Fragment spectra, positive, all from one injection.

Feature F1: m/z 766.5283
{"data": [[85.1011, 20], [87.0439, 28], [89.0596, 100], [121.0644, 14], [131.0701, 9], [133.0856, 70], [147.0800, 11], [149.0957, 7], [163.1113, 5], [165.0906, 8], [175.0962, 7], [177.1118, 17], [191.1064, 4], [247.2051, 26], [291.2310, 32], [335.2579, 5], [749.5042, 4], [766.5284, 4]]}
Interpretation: Fragments: 291.2310 C19H31O2+, 133.0856 C6H13O3+, 89.0596 C4H9O2+. Tentatively CCCCCCCCCc1ccc(OCCOCCOCCOCCOCCOCCOCCOCCOCCOCCOCCOCCO)cc1 or a related isomer (C39H72O13, [M+NH4]+). Retention 5.5 min.
Ranked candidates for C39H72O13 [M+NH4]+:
- CCCCCCCCCc1ccc(OCCOCCOCCOCCOCCOCCOCCOCCOCCOCCOCCOCCO)cc1, p=0.33
- CCCCCCC(C)(C)c1ccc(OCCOCCOCCOCCOCCOCCOCCOCCOCCOCCOCCOCCO)cc1, p=0.04
- something else, p=0.63

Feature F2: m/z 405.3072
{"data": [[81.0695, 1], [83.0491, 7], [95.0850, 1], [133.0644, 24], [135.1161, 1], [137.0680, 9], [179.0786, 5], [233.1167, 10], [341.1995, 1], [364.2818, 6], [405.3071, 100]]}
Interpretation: Main product ions: 364.2818 C20H39NNaO3+, 137.0680 C5H10N2NaO+, 133.0644 C9H9O+, 83.0491 C5H7O+. Ion formula probably C22H42N2NaO3+. Retention 5.5 min.
Ranked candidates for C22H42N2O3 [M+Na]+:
- CCCCCCCCCCCCCCC(O)CC(=O)NC1CCCNC1=O (in silico), p=0.16
- something else, p=0.84

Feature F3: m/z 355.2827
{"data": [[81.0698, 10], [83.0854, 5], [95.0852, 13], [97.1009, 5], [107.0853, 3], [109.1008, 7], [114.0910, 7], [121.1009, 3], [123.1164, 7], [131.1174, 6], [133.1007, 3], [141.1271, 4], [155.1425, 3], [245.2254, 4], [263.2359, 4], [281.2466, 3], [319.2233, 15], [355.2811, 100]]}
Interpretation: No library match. No confident formula. By mass alone: 123.1164 C9H15+, 114.0910 C6H12NO+, 109.1008 C8H13+, 95.0852 C7H11+, 81.0698 C6H9+. Retention 5.5 min.

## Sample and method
Source: Homo sapiens
Instrument: Q Exactive
Method: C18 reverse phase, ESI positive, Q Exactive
Clinical group: no disease reported
Material: tooth powder
Extract: methanol-water (1:1)
Dataset: phase2 1000 teeth
Keywords: Teeth, Stains
Repository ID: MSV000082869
